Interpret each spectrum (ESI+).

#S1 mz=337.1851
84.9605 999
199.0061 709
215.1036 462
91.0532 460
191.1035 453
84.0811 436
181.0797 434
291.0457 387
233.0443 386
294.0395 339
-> Small ions: 84.0811 C5H10N+.

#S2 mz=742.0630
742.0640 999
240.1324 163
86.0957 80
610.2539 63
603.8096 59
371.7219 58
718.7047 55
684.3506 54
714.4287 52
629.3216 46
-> Small ions: 86.0957 C5H12N+.

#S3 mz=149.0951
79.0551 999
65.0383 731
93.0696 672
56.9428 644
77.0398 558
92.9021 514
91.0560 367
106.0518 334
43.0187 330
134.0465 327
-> Small ions: 93.0696 C7H9+, 79.0551 C6H7+, 65.0383 C5H5+, 43.0187 C2H3O+. Tentative formulas, best first: C10H13O+, score 0.48.

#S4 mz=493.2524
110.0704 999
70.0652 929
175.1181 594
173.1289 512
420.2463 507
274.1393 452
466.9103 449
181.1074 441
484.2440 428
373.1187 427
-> Small ions: 70.0652 C4H8N+.

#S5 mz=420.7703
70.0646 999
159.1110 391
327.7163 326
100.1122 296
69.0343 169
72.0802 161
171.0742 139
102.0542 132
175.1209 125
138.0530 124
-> Small ions: 102.0542 C4H8NO2+, 100.1122 C6H14N+, 72.0802 C4H10N+, 70.0646 C4H8N+, 69.0343 C4H5O+.

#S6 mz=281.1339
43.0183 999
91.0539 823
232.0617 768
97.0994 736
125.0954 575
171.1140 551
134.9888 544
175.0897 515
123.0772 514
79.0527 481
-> Small ions: 91.0539 C7H7+, 43.0183 C2H3O+.

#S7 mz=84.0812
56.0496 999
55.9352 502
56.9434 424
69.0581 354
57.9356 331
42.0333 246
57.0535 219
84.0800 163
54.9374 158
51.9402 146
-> Ion formula probably C5H10N+. This scan alone may not settle the call.

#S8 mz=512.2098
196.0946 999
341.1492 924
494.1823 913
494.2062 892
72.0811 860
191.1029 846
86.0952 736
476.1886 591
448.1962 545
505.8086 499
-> Neutral losses: 2 H2O to 476.1886. Small ions: 86.0952 C5H12N+, 72.0811 C4H10N+.

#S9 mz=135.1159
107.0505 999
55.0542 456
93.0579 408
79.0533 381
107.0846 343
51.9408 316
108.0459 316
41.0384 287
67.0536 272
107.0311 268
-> Neutral losses: C2H4 to 107.0846, C4H8 to 79.0533, C5H8 to 67.0536. Small ions: 55.0542 C4H7+, 41.0384 C3H5+.

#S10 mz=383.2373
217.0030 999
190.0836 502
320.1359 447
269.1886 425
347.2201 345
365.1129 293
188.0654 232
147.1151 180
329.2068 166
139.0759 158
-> Neutral losses: 3 H2O to 329.2068.

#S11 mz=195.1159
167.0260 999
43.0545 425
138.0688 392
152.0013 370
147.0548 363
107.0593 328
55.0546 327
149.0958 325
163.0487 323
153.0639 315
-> Ion formula probably C8H20O3P+. The call may need more than this one scan. Much of the strong signal is not assigned to this ion.

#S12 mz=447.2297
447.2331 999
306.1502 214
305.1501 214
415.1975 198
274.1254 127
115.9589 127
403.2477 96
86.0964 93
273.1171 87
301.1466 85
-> Small ions: 86.0964 C5H12N+.

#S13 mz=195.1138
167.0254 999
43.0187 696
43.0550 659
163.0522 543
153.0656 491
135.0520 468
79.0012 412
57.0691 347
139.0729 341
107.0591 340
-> Neutral losses: C3H6 to 153.0656. Small ions: 57.0691 C4H9+, 43.0550 C3H7+, 43.0187 C2H3O+.

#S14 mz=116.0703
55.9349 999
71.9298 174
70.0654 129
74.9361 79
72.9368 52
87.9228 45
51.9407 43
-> Composition C5H10NO2+; not identified further. Much of the strong signal is not assigned to this ion.

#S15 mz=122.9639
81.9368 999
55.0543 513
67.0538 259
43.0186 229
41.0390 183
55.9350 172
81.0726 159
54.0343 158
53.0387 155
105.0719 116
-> Reads as iron adduct ion (FeC3H3N2+). Estimated probability 0.94.

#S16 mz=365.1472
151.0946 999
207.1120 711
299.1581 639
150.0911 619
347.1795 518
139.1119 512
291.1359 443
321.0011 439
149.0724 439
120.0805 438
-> Small ions: 120.0805 C8H10N+.

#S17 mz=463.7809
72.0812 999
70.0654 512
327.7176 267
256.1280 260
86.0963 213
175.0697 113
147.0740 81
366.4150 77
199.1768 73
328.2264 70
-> Small ions: 86.0963 C5H12N+, 72.0812 C4H10N+, 70.0654 C4H8N+.

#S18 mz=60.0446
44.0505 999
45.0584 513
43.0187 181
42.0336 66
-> Composition C2H6NO+; not identified further.

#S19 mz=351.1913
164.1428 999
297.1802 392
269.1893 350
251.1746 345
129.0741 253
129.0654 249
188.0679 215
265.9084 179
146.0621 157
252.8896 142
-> Small ions: 164.1428 C11H18N+, 129.0654 C5H9N2O2+.

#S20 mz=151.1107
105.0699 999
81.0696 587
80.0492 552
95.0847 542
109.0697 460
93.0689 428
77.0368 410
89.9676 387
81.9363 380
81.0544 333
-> Composition C10H15O+; not identified further.

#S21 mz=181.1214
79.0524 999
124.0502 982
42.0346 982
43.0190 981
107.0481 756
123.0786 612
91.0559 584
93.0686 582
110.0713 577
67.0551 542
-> Ion formula probably C11H17O2+. Much of the strong signal is not assigned to this ion.

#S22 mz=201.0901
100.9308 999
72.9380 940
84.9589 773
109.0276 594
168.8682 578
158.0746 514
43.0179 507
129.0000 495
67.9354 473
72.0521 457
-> Ion formula probably C13H13O2+. The call may need more than this one scan. Much of the strong signal is not assigned to this ion.

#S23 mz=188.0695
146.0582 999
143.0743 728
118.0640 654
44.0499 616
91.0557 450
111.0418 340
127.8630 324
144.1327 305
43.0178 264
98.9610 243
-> Neutral losses: C2H2O to 146.0582. Small ions: 44.0499 C2H6N+, 43.0178 C2H3O+.

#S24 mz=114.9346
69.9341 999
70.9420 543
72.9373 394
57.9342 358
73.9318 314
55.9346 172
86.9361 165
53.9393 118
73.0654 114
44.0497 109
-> Likely inorganic or metal-containing ion. Estimated probability 0.80.

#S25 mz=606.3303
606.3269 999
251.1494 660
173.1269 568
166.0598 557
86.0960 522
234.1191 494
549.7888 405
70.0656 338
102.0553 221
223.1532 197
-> Small ions: 102.0553 C4H8NO2+, 86.0960 C5H12N+, 70.0656 C4H8N+.

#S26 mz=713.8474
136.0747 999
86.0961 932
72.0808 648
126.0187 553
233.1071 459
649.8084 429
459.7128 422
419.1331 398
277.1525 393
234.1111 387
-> Small ions: 126.0187 C5H4NO3+, 86.0961 C5H12N+, 72.0808 C4H10N+.

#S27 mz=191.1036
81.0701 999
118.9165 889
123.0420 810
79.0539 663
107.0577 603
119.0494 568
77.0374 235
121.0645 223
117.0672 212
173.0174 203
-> Small ions: 81.0701 C6H9+, 79.0539 C6H7+.

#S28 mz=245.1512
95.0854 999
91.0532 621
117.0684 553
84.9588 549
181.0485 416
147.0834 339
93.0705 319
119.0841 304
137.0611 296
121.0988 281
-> Small ions: 95.0854 C7H11+, 93.0705 C7H9+.

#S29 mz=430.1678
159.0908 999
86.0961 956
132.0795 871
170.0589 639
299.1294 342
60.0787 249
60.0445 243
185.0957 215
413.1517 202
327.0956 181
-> Small ions: 86.0961 C5H12N+, 60.0445 C2H6NO+.

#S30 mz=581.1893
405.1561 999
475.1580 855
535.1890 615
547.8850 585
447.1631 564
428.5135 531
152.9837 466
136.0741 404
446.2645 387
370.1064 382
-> Ion formula probably C27H33O14+. Much of the strong signal is not assigned to this ion.

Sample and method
Organism: Homo sapiens
Acquired on: 6545 Q-TOF LC/MS
Study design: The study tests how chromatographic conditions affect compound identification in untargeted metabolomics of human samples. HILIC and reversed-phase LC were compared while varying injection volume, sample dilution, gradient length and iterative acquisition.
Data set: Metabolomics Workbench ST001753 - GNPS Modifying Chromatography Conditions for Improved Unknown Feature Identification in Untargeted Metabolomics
